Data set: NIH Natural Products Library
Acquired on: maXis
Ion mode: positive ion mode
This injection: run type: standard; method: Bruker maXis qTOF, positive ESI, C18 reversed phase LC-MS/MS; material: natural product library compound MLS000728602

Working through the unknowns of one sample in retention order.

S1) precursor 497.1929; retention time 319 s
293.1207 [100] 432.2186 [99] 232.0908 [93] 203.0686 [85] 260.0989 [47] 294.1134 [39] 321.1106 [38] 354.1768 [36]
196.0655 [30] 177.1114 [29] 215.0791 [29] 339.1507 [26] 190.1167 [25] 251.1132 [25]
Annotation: [M+H]+ of C25H26F2N6OS, probably Carsatrin, OC(CSc1ncnc2nc[nH]c12)CN1CCN(C(c2ccc(F)cc2)c2ccc(F)cc2)CC1.
Structure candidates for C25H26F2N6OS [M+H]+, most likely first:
Carsatrin, OC(CSc1ncnc2nc[nH]c12)CN1CCN(C(c2ccc(F)cc2)c2ccc(F)cc2)CC1 (0.83)
other (0.17)
Peak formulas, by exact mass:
432.2186: C25H27FN5O+
190.1167: C8H14F2N3+

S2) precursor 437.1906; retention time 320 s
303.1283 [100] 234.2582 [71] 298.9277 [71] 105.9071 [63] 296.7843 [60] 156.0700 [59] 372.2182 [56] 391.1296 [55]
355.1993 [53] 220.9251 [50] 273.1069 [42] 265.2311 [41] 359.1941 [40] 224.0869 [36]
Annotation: Tentative composition C24H30NaO6+. A better scan would help confirm this. Much of the strong signal is not assigned to this ion.

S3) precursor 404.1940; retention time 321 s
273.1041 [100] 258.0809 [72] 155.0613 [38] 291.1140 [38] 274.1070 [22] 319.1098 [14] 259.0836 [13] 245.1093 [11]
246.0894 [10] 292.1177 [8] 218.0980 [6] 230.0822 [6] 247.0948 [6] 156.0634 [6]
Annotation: Tentatively COc1ccc(-c2nc(C(=O)NCCCCCO)cc3c2[nH]c2ccccc23)cc1 or a related isomer (C24H25N3O3, [M+H]+). Class: Harmala alkaloids.
Peak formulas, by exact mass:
319.1098: C19H15N2O3+
291.1140: C18H15N2O2+
273.1041: C18H13N2O+
245.1093: C17H13N2+
230.0822: C13H12NO3+
218.0980: C16H12N+
155.0613: C10H7N2+

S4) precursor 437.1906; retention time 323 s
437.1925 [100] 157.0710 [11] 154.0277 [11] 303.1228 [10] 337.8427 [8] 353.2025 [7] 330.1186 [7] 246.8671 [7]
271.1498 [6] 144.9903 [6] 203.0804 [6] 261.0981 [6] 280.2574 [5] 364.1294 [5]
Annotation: Tentative composition C24H30NaO6+. A better scan would help confirm this.

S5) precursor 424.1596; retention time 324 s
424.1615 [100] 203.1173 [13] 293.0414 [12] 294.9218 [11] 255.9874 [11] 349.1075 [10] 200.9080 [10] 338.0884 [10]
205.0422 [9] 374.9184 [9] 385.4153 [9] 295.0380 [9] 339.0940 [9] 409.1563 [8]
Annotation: Tentative composition C24H23N3NaO3+. This ion alone may not settle the call.

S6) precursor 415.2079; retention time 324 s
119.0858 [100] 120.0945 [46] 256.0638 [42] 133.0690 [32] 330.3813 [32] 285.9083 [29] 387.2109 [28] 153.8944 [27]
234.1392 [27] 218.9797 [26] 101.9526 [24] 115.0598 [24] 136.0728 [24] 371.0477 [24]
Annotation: Ion formula C22H32NaO6+; adduct and structure open. A better scan would help confirm this. Much of the strong signal is not assigned to this ion.

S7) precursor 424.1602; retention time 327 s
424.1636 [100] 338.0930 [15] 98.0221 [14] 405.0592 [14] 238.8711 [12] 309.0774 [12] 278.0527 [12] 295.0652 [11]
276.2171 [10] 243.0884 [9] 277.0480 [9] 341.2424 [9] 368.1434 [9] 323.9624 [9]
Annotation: Tentative composition C24H23N3NaO3+. This ion alone may not settle the call.

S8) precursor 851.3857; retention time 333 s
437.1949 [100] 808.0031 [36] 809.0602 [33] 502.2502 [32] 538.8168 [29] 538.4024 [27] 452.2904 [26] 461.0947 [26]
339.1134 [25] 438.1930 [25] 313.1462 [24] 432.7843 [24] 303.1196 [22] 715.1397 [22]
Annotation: Tentative composition C48H60NaO12+. A better scan would help confirm this.
Structure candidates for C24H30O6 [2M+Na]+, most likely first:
Eplerenone, COC(=O)C1CC2=CC(=O)CCC2(C)C23OC2CC2(C)C(CCC24CCC(=O)O4)C13 (0.24)
other (0.76)
Peak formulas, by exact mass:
313.1462: C19H21O4+

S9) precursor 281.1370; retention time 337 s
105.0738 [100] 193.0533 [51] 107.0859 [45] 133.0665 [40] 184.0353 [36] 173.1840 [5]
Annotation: Tentative composition C15H21O5+. Much of the strong signal is not assigned to this ion.

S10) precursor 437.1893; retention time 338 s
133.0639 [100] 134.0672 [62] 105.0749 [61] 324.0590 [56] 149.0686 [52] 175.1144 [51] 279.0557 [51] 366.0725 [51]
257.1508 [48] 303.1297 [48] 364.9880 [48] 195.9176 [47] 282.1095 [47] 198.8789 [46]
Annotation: Tentative composition C24H30NaO6+. This ion alone may not settle the call. Much of the strong signal is not assigned to this ion.

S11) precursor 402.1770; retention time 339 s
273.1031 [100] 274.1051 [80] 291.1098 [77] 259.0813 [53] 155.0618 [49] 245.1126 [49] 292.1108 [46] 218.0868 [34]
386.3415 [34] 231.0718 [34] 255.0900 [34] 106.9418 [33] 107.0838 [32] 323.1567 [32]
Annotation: Tentative composition C24H24N3O3+. A better scan would help confirm this. Much of the strong signal is not assigned to this ion.

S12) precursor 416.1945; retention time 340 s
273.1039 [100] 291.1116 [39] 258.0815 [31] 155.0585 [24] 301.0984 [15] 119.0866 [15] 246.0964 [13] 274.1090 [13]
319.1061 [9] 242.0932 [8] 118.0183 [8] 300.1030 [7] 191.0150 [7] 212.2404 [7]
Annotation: Ion C25H26N3O3+, likely [M+H]+ of C25H25N3O3; structure open.
Structure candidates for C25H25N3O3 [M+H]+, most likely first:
CCOc1ccccc1-c1nc(C(=O)NCC2CCCO2)cc2c1[nH]c1ccccc12 (0.20)
other (0.80)
Peak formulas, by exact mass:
319.1061: C19H15N2O3+
301.0984: C19H13N2O2+
300.1030: C20H14NO2+
291.1116: C18H15N2O2+
273.1039: C18H13N2O+
242.0932: C13H12N3O2+
119.0866: C9H11+

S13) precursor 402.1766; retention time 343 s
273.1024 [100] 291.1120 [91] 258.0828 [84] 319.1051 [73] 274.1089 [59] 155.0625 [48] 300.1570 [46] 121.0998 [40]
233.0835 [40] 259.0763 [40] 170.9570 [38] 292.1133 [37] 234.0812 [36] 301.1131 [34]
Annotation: Tentatively COc1cccc(-c2nc(C(=O)NCC3CCCO3)cc3c2[nH]c2ccccc23)c1 or a related isomer (C24H23N3O3, [M+H]+). A better scan would help confirm this.
Structure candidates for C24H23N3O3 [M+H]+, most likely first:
COc1cccc(-c2[nH]c(C(=O)NCC3CCCO3)cc3c4ccccc4nc2-3)c1 (0.11)
COc1ccccc1-c1nc(C(=O)NCC2CCCO2)cc2c1[nH]c1ccccc12 (0.10)
COc1ccccc1-c1[nH]c(C(=O)NCC2CCCO2)cc2c3ccccc3nc1-2 (0.07)
COc1cccc(-c2nc(C(=O)NCC3CCCO3)cc3c2[nH]c2ccccc23)c1 (0.07)
COc1ccc(-c2[nH]c(C(=O)NCC3CCCO3)cc3c4ccccc4nc2-3)cc1 (0.05)
other (0.60)
Peak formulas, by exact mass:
319.1051: C19H15N2O3+
291.1120: C18H15N2O2+
273.1024: C18H13N2O+
259.0763: C18H11O2+
155.0625: C10H7N2+
121.0998: C9H13+

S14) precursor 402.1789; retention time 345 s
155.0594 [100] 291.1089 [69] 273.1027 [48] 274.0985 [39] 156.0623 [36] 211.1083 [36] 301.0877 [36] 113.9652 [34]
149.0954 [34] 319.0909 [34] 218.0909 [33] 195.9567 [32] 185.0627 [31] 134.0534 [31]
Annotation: Tentative composition C24H24N3O3+. A better scan would help confirm this. Much of the strong signal is not assigned to this ion.

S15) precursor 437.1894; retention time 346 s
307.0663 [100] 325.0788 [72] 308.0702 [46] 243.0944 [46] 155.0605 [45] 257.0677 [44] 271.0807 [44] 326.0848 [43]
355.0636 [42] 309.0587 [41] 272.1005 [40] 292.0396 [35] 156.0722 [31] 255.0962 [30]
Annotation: Tentative composition C24H30NaO6+. This ion alone may not settle the call. Much of the strong signal is not assigned to this ion.

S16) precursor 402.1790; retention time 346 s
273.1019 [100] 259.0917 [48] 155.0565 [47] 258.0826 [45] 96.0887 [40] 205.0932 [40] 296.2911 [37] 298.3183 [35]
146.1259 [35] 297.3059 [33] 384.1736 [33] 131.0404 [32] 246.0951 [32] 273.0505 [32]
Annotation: Tentative composition C24H24N3O3+. Much of the strong signal is not assigned to this ion.

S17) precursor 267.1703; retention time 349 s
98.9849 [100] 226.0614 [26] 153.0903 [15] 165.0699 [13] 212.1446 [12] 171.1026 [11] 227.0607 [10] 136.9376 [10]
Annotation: Tentative composition C12H28O4P+.
Peak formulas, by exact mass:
165.0699: C6H14O3P+
98.9849: H4O4P+

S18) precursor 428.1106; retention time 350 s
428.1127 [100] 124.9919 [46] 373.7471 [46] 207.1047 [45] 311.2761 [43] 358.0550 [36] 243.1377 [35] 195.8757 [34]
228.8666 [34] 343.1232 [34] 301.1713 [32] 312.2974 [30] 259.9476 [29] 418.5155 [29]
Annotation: Ion formula C23H20ClN3NaO2+; adduct and structure open. This ion alone may not settle the call. Much of the strong signal is not assigned to this ion.

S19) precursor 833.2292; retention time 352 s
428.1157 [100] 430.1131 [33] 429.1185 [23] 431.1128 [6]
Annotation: Tentative composition C46H40Cl2N6NaO4+. This ion alone may not settle the call.

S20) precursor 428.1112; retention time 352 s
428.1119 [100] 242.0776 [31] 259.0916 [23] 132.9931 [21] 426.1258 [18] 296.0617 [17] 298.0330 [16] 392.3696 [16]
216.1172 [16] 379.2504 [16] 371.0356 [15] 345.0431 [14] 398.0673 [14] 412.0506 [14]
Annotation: Tentative composition C23H20ClN3NaO2+. This ion alone may not settle the call.

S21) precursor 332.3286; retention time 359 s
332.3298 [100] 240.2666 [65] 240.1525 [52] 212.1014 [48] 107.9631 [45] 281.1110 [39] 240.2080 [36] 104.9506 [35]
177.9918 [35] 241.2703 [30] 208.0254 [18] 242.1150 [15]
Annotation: Tentatively Benzyl-dimethyl-tetradecylammonium, CCCCCCCCCCCCCC[N+](C)(C)Cc1ccccc1 or a related isomer (C23H42N, [M]+). Much of the strong signal is not assigned to this ion.

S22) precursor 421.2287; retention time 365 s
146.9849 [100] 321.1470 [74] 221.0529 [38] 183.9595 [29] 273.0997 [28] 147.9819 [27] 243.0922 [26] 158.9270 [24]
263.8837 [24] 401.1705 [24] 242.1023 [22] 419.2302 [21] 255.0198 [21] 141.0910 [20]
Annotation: [M+Na]+ of C18H39O7P; best candidate, uncertain: Tri(butoxyethyl)phosphate, CCCCOCCOP(=O)(OCCOCCCC)OCCOCCCC.

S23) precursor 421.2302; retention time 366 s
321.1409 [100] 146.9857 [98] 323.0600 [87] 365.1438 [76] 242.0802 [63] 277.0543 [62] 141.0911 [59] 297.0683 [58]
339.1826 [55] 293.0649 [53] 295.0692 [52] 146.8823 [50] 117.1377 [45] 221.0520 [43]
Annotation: [M+Na]+ of C18H39O7P; best candidate, uncertain: Tri(butoxyethyl)phosphate, CCCCOCCOP(=O)(OCCOCCCC)OCCOCCCC. Much of the strong signal is not assigned to this ion.

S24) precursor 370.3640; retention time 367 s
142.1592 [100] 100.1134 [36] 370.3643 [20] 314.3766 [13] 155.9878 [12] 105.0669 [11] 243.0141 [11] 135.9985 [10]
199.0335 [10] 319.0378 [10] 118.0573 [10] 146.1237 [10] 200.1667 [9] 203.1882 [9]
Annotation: Tentative composition C23H48NO2+. A better scan would help confirm this.
Peak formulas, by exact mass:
200.1667: C11H22NO2+
142.1592: C9H20N+
100.1134: C6H14N+

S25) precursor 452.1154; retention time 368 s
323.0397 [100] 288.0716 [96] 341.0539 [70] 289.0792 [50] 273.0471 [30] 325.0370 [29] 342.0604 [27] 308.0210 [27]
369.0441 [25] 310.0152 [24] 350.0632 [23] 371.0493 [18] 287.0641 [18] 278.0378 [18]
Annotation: Ranked ion formulas (unconfirmed): C24H22NO6S+ (92% of fragment height); C19H22N3O8S+ (97% of fragment height).

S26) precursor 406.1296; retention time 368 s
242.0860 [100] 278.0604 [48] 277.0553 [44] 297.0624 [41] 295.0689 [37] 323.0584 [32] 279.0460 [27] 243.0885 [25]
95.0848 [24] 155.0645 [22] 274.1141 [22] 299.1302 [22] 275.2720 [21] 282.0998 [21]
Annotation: [M+H]+ of C23H20ClN3O2; probably O=C(NCC1CCCO1)c1cc2c([nH]c3ccccc32)c(-c2cccc(Cl)c2)n1 or a near isomer. Class: Harmala alkaloids.
Structure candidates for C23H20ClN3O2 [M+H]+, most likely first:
O=C(NCC1CCCO1)c1cc2c([nH]c3ccccc32)c(-c2cccc(Cl)c2)n1 (0.43)
O=C(NCC1CCCO1)c1cc2c3ccccc3nc-2c(-c2cccc(Cl)c2)[nH]1 (0.19)
O=C(NCC1CCCO1)c1cc2c([nH]c3ccccc32)c(-c2ccccc2Cl)n1 (0.15)
other (0.23)
Peak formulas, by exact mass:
323.0584: C18H12ClN2O2+
277.0553: C17H10ClN2+
274.1141: C15H17ClN3+
155.0645: C9H12Cl+
95.0848: C7H11+

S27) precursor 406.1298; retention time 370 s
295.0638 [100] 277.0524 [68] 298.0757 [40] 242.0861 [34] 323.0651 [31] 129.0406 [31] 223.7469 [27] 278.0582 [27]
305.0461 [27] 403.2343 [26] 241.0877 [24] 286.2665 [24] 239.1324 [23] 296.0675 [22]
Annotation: [M+H]+ of C23H20ClN3O2; probably O=C(NCC1CCCO1)c1cc2c([nH]c3ccccc32)c(-c2cccc(Cl)c2)n1 or a near isomer. Class: Harmala alkaloids.
Structure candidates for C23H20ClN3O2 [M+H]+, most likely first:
O=C(NCC1CCCO1)c1cc2c([nH]c3ccccc32)c(-c2cccc(Cl)c2)n1 (0.43)
O=C(NCC1CCCO1)c1cc2c3ccccc3nc-2c(-c2cccc(Cl)c2)[nH]1 (0.11)
O=C(NCC1CCCO1)c1cc2c([nH]c3ccccc32)c(-c2ccccc2Cl)n1 (0.11)
other (0.35)
Peak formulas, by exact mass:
305.0461: C18H10ClN2O+
298.0757: C16H13ClN3O+
295.0638: C17H12ClN2O+
277.0524: C17H10ClN2+

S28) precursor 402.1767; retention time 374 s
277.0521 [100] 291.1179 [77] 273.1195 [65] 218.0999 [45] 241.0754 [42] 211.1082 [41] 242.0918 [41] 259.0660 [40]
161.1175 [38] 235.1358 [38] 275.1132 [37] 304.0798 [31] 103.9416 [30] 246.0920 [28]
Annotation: Ion C24H24N3O3+, likely [M+H]+ of C24H23N3O3; structure open. A better scan would help confirm this.
Structure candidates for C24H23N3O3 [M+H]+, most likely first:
COc1ccccc1-c1[nH]c(C(=O)NCC2CCCO2)cc2c3ccccc3nc1-2 (0.25)
COc1cccc(-c2[nH]c(C(=O)NCC3CCCO3)cc3c4ccccc4nc2-3)c1 (0.11)
COc1ccc(-c2[nH]c(C(=O)NCC3CCCO3)cc3c4ccccc4nc2-3)cc1 (0.09)
COc1ccccc1-c1nc(C(=O)NCC2CCCO2)cc2c1[nH]c1ccccc12 (0.03)
COc1cccc(-c2nc(C(=O)NCC3CCCO3)cc3c2[nH]c2ccccc23)c1 (0.03)
other (0.49)
Peak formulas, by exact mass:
291.1179: C23H15+
246.0920: C17H12NO+
242.0918: C13H12N3O2+
241.0754: C17H9N2+
211.1082: C10H15N2O3+

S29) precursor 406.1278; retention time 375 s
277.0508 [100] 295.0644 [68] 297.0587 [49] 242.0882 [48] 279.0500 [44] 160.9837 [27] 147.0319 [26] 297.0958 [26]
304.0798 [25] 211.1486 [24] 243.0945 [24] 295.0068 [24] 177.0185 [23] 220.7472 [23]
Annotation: [M+H]+ of C23H20ClN3O2; probably O=C(NCC1CCCO1)c1cc2c([nH]c3ccccc32)c(-c2cccc(Cl)c2)n1 or a near isomer.
Structure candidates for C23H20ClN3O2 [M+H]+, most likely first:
O=C(NCC1CCCO1)c1cc2c([nH]c3ccccc32)c(-c2cccc(Cl)c2)n1 (0.43)
O=C(NCC1CCCO1)c1cc2c3ccccc3nc-2c(-c2cccc(Cl)c2)[nH]1 (0.13)
O=C(NCC1CCCO1)c1cc2c([nH]c3ccccc32)c(-c2ccccc2Cl)n1 (0.06)
other (0.38)
Peak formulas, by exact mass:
295.0644: C17H12ClN2O+
277.0508: C17H10ClN2+
147.0319: C5H8ClN2O+
